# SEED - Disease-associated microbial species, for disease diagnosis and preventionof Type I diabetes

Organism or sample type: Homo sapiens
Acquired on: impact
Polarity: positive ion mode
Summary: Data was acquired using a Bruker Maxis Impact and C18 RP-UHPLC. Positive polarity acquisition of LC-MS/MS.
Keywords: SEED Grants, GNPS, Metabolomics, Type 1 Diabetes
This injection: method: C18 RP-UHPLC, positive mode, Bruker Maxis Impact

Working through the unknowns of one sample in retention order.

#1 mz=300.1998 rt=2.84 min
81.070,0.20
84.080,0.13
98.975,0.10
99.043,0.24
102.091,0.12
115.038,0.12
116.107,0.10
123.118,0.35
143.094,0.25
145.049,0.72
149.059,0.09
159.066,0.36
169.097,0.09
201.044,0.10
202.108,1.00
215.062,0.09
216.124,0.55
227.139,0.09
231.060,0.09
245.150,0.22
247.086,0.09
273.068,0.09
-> Ion formula probably C12H30NO7+. This spectrum alone may not be enough to confirm it. Estimated probability 0.56.
Peak assignments: 81.070 C6H9+; 99.043 C5H7O2+; 115.038 C5H7O3+ (C7H23NO4 lost); 123.118 C9H15+ (C3H15NO7 lost); 145.049 C6H9O4+ (C6H21NO3 lost); 149.059 C9H9O2+ (C3H21NO5 lost); 159.066 C7H11O4+ (C5H19NO3 lost); 202.108 C9H16NO4+ (C3H14O3 lost); 216.124 C10H18NO4+ (C2H12O3 lost)

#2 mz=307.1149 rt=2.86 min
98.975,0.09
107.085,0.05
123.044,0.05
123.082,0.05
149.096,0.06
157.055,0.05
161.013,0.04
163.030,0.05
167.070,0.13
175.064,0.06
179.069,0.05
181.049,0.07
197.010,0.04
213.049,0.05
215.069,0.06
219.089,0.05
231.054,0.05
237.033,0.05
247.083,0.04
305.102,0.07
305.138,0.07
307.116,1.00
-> Ion formula probably C14H20NaO6+. This spectrum alone may not be enough to confirm it.

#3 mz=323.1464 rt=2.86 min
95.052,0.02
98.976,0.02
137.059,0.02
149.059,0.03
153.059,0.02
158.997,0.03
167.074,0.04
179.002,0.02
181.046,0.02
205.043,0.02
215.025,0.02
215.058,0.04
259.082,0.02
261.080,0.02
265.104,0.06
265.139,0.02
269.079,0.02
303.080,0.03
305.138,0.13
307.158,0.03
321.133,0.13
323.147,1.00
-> Neutral losses: H2O to 305.138. Candidate ion formulas, none certain: C13H27N2O3S2+ (score 0.28, explains 70%).

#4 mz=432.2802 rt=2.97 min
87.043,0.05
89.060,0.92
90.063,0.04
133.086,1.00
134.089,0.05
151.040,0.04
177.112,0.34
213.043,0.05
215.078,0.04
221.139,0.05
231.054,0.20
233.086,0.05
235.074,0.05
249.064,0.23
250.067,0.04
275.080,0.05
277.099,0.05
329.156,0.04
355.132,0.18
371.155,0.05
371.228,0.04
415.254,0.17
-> [M+NH4]+ of C18H38O10, probably Nonaethylene glycol, OCCOCCOCCOCCOCCOCCOCCOCCOCCO. Class: Organooxygen compounds. Estimated probability 0.83.
Peak assignments: 87.043 C4H7O2+; 89.060 C4H9O2+ from *CCOCCO; 133.086 C6H13O3+ from *CCOCCOCCO; 177.112 C8H17O4+ from *CCOCCOCCOCCO; 221.139 C10H21O5+ from *CCOCCOCCOCCOCCO; 371.228 C16H35O9+ from *OCCOCCOCCOCCOCCOCCOCCOCCO; 415.254 C18H39O10+ (NH3 lost)
Chance of each structure for C18H38O10 [M+NH4]+: Nonaethylene glycol, OCCOCCOCCOCCOCCOCCOCCOCCOCCO (0.83); none of these (0.17)

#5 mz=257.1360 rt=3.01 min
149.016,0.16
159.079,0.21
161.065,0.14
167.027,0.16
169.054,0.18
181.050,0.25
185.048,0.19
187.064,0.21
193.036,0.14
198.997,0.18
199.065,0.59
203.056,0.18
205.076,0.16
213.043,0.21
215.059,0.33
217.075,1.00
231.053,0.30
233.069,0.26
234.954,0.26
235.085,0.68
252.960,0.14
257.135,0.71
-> No confident match or formula.

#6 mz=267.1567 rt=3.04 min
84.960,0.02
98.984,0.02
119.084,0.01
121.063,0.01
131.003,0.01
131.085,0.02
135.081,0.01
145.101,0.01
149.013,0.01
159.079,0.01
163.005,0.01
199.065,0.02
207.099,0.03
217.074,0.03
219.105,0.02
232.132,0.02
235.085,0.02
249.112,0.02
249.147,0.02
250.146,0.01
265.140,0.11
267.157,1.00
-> Ion formula probably C13H24NaO4+. This scan alone may not settle the call.

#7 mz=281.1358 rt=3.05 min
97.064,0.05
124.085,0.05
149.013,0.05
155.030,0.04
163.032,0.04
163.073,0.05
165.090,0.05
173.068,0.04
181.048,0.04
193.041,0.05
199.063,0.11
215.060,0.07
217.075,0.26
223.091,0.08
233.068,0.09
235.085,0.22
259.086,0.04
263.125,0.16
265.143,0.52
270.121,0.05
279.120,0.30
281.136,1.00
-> Neutral losses: H2O to 263.125.

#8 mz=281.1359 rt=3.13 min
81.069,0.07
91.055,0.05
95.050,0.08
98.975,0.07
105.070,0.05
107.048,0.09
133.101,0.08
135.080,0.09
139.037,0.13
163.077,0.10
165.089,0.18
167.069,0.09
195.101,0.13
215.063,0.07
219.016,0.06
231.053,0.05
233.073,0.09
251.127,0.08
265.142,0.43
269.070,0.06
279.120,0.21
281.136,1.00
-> Neutral losses: CH2O to 251.127, C6H10O4 to 135.080.

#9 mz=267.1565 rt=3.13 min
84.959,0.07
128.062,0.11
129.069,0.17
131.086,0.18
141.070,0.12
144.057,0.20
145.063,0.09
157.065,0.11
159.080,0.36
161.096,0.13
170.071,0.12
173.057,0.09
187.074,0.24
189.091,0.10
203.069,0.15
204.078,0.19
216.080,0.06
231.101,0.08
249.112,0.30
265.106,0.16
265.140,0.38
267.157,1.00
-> Ion formula C13H24NaO4+; adduct and structure open. This scan alone may not settle the call.

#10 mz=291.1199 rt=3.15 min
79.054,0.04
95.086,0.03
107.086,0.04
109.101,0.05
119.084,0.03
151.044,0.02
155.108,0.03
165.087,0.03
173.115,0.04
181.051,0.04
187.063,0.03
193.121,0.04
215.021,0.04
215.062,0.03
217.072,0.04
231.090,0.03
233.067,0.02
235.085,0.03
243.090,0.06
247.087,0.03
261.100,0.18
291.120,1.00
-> Ion formula probably C16H19O5+. Possibly formed in the source.

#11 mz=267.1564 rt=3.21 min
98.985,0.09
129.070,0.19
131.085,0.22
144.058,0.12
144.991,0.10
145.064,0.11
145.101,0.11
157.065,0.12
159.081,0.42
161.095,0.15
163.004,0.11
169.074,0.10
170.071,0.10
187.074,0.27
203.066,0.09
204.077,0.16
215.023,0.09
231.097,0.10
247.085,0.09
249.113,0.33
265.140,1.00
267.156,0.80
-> Ion formula C13H24NaO4+; adduct and structure open. This scan alone may not settle the call.

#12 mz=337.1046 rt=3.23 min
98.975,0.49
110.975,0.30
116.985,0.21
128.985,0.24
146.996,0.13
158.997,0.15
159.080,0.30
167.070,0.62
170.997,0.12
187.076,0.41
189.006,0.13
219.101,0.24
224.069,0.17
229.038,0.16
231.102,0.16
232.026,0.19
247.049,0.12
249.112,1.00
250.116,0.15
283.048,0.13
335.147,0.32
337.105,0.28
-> Probably not a sample metabolite as such: calcium adduct ion, CaC11H23NO8+. Estimated probability 0.63.

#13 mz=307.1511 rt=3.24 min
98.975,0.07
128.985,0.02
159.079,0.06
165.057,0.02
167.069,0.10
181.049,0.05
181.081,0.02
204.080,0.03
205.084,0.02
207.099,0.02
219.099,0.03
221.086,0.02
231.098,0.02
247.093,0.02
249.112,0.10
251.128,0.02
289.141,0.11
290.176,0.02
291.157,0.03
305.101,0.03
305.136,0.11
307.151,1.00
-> Neutral losses: H2O to 289.141. Candidate ion formulas, none certain: C15H24NaO5+ (score 0.10, explains 75%).

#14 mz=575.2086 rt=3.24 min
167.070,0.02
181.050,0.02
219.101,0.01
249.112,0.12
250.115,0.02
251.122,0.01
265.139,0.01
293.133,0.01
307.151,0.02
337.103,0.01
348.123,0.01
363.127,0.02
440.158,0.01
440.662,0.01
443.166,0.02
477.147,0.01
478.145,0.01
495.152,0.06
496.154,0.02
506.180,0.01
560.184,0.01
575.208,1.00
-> Likely Lyoniside, COc1cc(C2c3c(cc(OC)c(O)c3OC)CC(CO)C2COC2OCC(O)C(O)C2O)cc(OC)c1O or a close isomer (C27H36O12, [M+Na]+). Estimated probability 0.80.
Peak assignments: 181.050 C9H9O4+; 265.139 C13H22NaO4+; 337.103 C18H18NaO5+; 443.166 C22H28NaO8+ (C5H8O4 lost); 575.208 precursor
Chance of each structure for C27H36O12 [M+Na]+: Lyoniside, COc1cc(C2c3c(cc(OC)c(O)c3OC)CC(CO)C2COC2OCC(O)C(O)C2O)cc(OC)c1O (0.25); COc1cc(C2c3c(cc(OC)c(OC4OCC(O)C(O)C4O)c3OC)CC(CO)C2CO)cc(OC)c1O (0.05); none of these (0.70)

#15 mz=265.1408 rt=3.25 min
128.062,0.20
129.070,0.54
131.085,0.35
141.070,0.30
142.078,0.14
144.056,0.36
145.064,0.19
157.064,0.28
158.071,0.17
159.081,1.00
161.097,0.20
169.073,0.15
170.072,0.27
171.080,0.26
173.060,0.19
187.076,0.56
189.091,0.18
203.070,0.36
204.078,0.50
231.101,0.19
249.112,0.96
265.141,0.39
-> Candidate ion formulas, none certain: C15H21O4+ (score 0.17, explains 88%).

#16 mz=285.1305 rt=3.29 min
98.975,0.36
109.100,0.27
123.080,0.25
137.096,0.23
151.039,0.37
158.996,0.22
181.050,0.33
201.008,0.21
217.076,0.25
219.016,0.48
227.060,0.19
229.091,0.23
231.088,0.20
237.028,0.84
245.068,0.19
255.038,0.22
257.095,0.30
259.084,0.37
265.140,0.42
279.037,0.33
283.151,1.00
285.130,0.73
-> Ion formula probably C12H22NaO6+. Another ion of the same compound would help confirm this. Some main peaks are unassigned, so the spectrum may be mixed.

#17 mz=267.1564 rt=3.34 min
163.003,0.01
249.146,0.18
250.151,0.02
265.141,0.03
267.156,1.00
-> [M+Na]+ of C13H24O4; a weak lead is Brassylic acid, O=C(O)CCCCCCCCCCCC(=O)O or something close to it. Estimated probability 0.54.
Peak assignments: 249.146 C13H22NaO3+ (H2O lost); 267.156 precursor
Chance of each structure for C13H24O4 [M+Na]+: Brassylic acid, O=C(O)CCCCCCCCCCCC(=O)O (0.35); 7-Megastigmene-3,5,6,9-tetraol, CC(O)C=CC1(O)C(C)(C)CC(O)CC1(C)O (0.03); none of these (0.62)

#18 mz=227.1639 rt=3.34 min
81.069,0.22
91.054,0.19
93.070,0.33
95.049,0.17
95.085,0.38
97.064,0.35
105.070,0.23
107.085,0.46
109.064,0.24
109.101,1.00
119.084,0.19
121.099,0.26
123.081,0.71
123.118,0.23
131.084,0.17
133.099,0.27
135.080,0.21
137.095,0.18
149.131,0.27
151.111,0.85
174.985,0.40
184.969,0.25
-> C13H23O3+; most likely C13H22O3 as [M+H]+. No structure assigned. Estimated probability 0.85.
Peak assignments: 81.069 C6H9+ (C7H14O3 lost); 91.054 C7H7+ (C6H16O3 lost); 93.070 C7H9+ (C6H14O3 lost); 95.049 C6H7O+ (C7H16O2 lost); 95.085 C7H11+ (C6H12O3 lost); 97.064 C6H9O+ (C7H14O2 lost); 105.070 C8H9+ (C5H14O3 lost); 107.085 C8H11+ (C5H12O3 lost); 109.064 C7H9O+ (C6H14O2 lost); 109.101 C8H13+ (C5H10O3 lost); 119.084 C9H11+ (C4H12O3 lost); 123.081 C8H11O+ (C5H12O2 lost); 123.118 C9H15+ (C4H8O3 lost); 131.084 C10H11+ (C3H12O3 lost); 137.095 C9H13O+ (C4H10O2 lost); 149.131 C11H17+ (C2H6O3 lost); 151.111 C10H15O+ (C3H8O2 lost)
Chance of each structure for C13H22O3 [M+H]+: 6,6-dimethyl-2,5,10-undecanetrione, CC(=O)CCCC(C)(C)C(=O)CCC(C)=O (0.18); none of these (0.82)

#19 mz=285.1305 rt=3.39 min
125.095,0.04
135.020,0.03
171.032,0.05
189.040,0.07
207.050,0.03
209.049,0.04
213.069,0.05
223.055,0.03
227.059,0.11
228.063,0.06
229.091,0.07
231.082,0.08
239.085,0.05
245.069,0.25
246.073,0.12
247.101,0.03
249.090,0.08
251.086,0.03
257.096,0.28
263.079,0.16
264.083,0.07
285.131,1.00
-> Ion formula C12H22NaO6+; adduct and structure open. Another ion of the same compound would help confirm this.

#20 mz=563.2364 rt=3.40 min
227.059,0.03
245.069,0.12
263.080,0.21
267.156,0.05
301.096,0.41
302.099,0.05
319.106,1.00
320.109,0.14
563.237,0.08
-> Candidate ion formulas, none certain: C29H36N2NaO8+ (score 0.09, explains 100%).

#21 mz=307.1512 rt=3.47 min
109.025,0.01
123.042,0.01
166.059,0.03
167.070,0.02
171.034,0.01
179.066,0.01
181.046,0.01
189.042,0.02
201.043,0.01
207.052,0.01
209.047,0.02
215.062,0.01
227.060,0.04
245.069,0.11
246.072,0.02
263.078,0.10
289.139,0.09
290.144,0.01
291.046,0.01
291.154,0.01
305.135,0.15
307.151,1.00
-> Ion formula C15H24NaO5+; adduct and structure open. This scan alone may not settle the call.

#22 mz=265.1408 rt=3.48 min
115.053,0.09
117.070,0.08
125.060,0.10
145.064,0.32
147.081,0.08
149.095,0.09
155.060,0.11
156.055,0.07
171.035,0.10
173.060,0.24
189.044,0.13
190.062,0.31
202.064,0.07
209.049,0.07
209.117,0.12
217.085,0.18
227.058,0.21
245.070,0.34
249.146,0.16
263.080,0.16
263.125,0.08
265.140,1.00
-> Ion formula probably C15H21O4+. This scan alone may not settle the call.
